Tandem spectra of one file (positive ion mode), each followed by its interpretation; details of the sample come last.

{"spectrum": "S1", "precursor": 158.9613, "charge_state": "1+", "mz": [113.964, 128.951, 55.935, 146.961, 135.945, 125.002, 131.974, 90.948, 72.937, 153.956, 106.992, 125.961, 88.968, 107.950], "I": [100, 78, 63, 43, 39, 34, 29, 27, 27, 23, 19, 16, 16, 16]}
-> Likely inorganic or metal-containing ion. Observed at 0.1 min.

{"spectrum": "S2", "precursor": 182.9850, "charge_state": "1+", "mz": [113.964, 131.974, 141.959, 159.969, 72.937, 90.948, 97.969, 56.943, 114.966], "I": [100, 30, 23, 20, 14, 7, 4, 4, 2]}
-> Likely inorganic or metal-containing ion. Observed at 0.1 min.

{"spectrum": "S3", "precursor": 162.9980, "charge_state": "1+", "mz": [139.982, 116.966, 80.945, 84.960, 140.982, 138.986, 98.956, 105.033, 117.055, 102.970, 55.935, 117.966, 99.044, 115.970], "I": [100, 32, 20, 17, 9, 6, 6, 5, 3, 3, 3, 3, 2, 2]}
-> Likely inorganic or metal-containing ion. Observed at 0.1 min.

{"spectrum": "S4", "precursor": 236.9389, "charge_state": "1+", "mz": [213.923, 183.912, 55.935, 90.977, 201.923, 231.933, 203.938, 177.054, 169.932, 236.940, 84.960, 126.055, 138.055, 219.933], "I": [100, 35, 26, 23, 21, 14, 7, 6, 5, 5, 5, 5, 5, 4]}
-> Likely inorganic or metal-containing ion. Observed at 0.1 min.

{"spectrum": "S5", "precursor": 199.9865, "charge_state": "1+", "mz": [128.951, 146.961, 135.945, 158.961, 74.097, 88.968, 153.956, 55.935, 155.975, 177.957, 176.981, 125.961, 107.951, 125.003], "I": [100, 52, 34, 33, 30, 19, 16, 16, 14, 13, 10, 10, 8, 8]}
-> Likely inorganic or metal-containing ion. Observed at 0.1 min.

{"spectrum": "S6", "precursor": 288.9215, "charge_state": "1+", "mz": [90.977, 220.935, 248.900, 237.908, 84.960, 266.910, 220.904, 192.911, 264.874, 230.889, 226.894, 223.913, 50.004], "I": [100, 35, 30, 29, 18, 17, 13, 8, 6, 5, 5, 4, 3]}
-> Likely inorganic or metal-containing ion. Observed at 0.1 min.

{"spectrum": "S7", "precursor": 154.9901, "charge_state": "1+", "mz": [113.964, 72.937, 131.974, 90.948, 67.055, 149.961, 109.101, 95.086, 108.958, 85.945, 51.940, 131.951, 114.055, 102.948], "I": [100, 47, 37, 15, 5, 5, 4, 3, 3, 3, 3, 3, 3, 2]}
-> Likely inorganic or metal-containing ion. Observed at 0.1 min.

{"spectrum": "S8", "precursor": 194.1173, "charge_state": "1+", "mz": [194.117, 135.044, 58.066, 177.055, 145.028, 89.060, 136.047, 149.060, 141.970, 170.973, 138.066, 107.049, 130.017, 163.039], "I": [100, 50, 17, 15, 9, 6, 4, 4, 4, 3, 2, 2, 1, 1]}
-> Best ion formula, uncertain: C11H16NO2+. Observed at 0.2 min.
Assigned peaks: 194.117 = C11H16NO2+ precursor | 149.060 = C9H9O2+ | 135.044 = C8H7O2+ | 58.066 = C3H8N+
Possible structures for C11H16NO2 [M]+ (probability): (4-carboxyphenyl)methyl-trimethylazanium, C[N+](C)(C)Cc1ccc(C(=O)O)cc1 0.16 | something else 0.84

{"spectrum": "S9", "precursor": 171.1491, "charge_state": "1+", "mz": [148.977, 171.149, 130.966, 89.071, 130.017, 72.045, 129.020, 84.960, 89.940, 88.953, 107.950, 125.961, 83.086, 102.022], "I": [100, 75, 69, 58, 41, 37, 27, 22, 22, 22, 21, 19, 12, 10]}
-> Best ion formula, uncertain: C9H19N2O+. Much of the strong signal is not assigned to this ion. Observed at 0.2 min.

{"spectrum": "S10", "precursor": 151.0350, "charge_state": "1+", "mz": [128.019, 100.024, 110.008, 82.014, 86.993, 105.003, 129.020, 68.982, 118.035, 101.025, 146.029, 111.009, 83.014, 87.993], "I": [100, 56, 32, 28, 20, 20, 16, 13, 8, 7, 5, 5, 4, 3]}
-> Reads as magnesium adduct ion (MgC5H7N2O2+). Observed at 0.2 min.

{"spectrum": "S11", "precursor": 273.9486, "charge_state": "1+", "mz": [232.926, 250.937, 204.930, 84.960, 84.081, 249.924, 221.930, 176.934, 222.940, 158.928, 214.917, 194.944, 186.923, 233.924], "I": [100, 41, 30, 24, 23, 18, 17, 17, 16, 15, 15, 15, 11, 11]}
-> Likely inorganic or metal-containing ion. Observed at 0.2 min.

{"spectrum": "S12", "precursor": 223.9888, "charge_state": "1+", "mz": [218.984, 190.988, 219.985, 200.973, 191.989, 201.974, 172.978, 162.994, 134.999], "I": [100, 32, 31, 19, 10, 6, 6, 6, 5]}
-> Likely metal adduct ion. Observed at 0.2 min.

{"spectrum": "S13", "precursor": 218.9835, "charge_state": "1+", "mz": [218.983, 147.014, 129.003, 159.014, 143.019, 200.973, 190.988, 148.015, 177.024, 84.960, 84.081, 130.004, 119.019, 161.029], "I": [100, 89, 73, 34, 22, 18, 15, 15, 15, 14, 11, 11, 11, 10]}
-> Best ion formula, uncertain: C7H4N2NaO3S+. The call may need more than this one scan. Much of the strong signal is not assigned to this ion. Observed at 0.2 min.

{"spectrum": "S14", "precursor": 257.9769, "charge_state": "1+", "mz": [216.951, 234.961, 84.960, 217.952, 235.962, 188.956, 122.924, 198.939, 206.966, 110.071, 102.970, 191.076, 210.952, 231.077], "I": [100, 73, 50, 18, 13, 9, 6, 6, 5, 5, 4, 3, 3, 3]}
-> Likely inorganic or metal-containing ion. Observed at 0.2 min.

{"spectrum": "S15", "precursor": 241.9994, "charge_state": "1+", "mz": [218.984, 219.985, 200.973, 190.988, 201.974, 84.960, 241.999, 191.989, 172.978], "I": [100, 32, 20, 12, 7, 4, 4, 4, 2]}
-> Likely inorganic or metal-containing ion. Observed at 0.2 min.

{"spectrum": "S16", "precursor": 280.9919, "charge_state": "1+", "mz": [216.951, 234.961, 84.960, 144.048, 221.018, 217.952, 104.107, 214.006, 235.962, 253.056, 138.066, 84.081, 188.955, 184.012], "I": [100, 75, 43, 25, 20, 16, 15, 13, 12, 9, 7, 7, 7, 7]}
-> Likely inorganic or metal-containing ion. Observed at 0.3 min.

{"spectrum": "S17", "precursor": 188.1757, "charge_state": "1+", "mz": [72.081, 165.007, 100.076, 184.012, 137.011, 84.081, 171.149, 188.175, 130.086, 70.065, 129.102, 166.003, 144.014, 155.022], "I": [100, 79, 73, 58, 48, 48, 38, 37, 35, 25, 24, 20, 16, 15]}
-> C9H22N3O+; most likely C9H21N3O as [M+H]+. No structure assigned. Observed at 0.3 min.
Assigned peaks: 188.175 = C9H22N3O+ precursor | 171.149 = C9H19N2O+ | 129.102 = C6H13N2O+ | 100.076 = C5H10NO+ | 84.081 = C5H10N+ | 72.081 = C4H10N+ | 70.065 = C4H8N+
Possible structures for C9H21N3O [M+H]+ (probability): N1-Acetylspermidine, CC(=O)NCCCNCCCCN 0.27 | something else 0.73

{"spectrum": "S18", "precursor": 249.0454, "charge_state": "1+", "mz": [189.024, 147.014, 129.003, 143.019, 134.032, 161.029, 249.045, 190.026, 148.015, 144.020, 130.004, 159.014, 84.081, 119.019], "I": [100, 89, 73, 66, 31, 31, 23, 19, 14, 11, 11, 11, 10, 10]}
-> Neutral losses: C2H4O2 to 189.024. Observed at 0.3 min.

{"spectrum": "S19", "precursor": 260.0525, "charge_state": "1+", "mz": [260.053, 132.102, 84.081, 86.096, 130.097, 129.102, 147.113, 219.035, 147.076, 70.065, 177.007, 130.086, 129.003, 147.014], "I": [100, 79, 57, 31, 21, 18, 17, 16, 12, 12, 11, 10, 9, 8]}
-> Best ion formula, uncertain: C6H15NO8P+. The call may need more than this one scan. Observed at 0.3 min.
Assigned peaks: 260.053 = C6H15NO8P+ precursor | 130.086 = C6H12NO2+ | 86.096 = C5H12N+ | 84.081 = C5H10N+ | 70.065 = C4H8N+
Possible structures for C6H14NO8P [M+H]+ (probability): glycero-3-phosphoserine, NC(COP(=O)(O)OCC(O)CO)C(=O)O 0.39 | something else 0.61

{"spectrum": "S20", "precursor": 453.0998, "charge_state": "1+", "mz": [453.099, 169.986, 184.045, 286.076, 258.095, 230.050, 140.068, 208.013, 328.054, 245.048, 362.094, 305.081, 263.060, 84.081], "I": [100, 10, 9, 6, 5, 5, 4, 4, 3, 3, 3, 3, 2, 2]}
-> Fragments with one fitting formula: 84.081 C5H10N+. Often a marker: 84.081 (lysine or pipecolate immonium); isomers are possible. Observed at 0.3 min.

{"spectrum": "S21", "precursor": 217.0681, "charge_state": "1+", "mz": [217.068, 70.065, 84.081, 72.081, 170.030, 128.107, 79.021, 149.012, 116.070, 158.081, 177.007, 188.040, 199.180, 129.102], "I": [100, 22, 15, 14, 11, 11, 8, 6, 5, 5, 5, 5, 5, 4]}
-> Fragments with one fitting formula: 70.065 C4H8N+. Often a marker: 70.065 (proline immonium); isomers are possible. Observed at 0.3 min.

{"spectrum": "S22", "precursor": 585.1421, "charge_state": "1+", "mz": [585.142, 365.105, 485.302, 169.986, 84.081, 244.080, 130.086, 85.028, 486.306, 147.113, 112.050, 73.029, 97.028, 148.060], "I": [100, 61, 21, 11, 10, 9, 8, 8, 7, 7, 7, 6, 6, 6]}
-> Fragments with one fitting formula: 147.113 C6H15N2O2+, 112.050 C4H6N3O+, 85.028 C4H5O2+, 84.081 C5H10N+, 73.029 C3H5O2+. Often a marker: 84.081 (lysine or pipecolate immonium); isomers are possible. Observed at 0.3 min.

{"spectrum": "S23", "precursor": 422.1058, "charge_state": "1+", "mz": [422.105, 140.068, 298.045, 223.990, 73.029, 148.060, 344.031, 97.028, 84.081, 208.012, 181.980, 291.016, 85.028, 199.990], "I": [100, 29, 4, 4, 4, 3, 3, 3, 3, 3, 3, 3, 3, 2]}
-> Fragments with one fitting formula: 85.028 C4H5O2+, 84.081 C5H10N+, 73.029 C3H5O2+. Observed at 0.3 min.

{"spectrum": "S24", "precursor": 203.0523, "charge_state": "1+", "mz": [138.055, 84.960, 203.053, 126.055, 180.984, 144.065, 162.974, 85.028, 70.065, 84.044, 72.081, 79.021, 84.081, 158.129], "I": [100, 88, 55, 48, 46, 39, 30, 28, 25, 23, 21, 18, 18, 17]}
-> Fragments with one fitting formula: 84.044 C4H6NO+. Often a marker: 84.044 (glutamate or glutamine fragment); isomers are possible. Observed at 0.3 min.

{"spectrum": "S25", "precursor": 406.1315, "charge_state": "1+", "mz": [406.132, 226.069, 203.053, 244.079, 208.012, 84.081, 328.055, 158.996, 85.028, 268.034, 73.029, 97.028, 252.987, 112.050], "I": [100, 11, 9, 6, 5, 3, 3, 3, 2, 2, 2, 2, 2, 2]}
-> C14H25NNaO11+; most likely C14H25NO11 as [M+Na]+. No structure assigned. Class: Organooxygen compounds. Observed at 0.3 min.
Assigned peaks: 406.132 = C14H25NNaO11+ precursor | 244.079 = C8H15NNaO6+ | 226.069 = C8H13NNaO5+ | 203.053 = C6H12NaO6+ | 97.028 = C5H5O2+ | 85.028 = C4H5O2+ | 84.081 = C5H10N+ | 73.029 = C3H5O2+
Possible structures for C14H25NO11 [M+Na]+ (probability): CC(=O)NC1C(CO)OC(O)C(O)C1OC1OC(CO)C(O)C(O)C1O 0.07 | Glycan Lacto-N-biose, CC(=O)NC1C(O)OC(CO)C(O)C1OC1OC(CO)C(O)C(O)C1O 0.06 | Gal.beta.1-4GlcNAc, CC(=O)NC1C(O)OC(CO)C(OC2OC(CO)C(O)C(O)C2O)C1O 0.04 | GlcNAcbeta1-3Galbeta, CC(=O)NC1C(OC2C(O)C(O)OC(CO)C2O)OC(CO)C(O)C1O 0.04 | beta-GalNAc-(1->4)-Gal, CC(=O)NC1C(OC2C(CO)OC(O)C(O)C2O)OC(CO)C(O)C1O 0.04 | something else 0.75

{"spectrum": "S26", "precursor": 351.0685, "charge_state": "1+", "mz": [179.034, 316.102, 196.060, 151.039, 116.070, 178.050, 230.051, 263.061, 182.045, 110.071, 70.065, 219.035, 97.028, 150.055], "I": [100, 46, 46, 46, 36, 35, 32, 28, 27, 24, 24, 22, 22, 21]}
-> Fragments with one fitting formula: 116.070 C5H10NO2+, 70.065 C4H8N+. Often a marker: 70.065 (proline immonium); isomers are possible. Observed at 0.3 min.

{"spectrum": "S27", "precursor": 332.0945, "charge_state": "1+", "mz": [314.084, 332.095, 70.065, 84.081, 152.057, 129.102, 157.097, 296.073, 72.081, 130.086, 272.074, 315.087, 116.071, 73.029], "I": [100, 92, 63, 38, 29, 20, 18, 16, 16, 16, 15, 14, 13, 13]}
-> Tentatively CC(=O)NC1CC(O)(C(=O)O)OC(C(O)C(O)CO)C1O or a related isomer (C11H19NO9, [M+Na]+). Observed at 0.3 min.
Assigned peaks: 332.095 = C11H19NNaO9+ precursor | 314.084 = C11H17NNaO8+ | 272.074 = C9H15NNaO7+ | 130.086 = C6H12NO2+ | 116.071 = C5H10NO2+ | 84.081 = C5H10N+ | 73.029 = C3H5O2+ | 72.081 = C4H10N+ | 70.065 = C4H8N+
Possible structures for C11H19NO9 [M+Na]+ (probability): N-acetylneuraminate, CC(=O)NC1C(O)CC(O)(C(=O)O)OC1C(O)C(O)CO 0.28 | CC(=O)NC(O)(CC(=O)C(=O)O)CC(O)C(O)C(O)CO 0.08 | CC(=O)N(O)C1C(O)CC(O)(C(=O)O)OC1CC(O)CO 0.07 | CC(=O)NC1CC(O)(C(=O)O)OC(C(O)C(O)CO)C1O 0.07 | something else 0.50

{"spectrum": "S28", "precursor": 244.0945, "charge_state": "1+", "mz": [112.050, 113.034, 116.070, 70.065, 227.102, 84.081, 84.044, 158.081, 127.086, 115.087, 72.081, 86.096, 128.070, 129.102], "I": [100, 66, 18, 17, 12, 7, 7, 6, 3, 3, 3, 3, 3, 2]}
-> Best ion formula, uncertain: C12H15NNaO3+. Another ion of the same compound would help confirm this. Observed at 0.4 min.

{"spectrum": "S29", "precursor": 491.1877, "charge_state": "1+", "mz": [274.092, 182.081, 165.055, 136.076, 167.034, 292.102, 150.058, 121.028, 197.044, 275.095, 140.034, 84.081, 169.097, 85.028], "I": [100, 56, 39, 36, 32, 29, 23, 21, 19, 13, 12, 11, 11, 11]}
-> Fragments with one fitting formula: 140.034 C6H6NO3+, 85.028 C4H5O2+, 84.081 C5H10N+. Observed at 0.4 min.

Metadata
Source: Mus musculus
Instrument: Q Exactive
Preparation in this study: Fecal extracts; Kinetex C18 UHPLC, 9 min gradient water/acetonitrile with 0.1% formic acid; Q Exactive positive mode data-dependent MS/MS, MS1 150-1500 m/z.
Material: feces
Method: C18 UHPLC, Q Exactive, positive mode
Strain: C57BL/6N
Study: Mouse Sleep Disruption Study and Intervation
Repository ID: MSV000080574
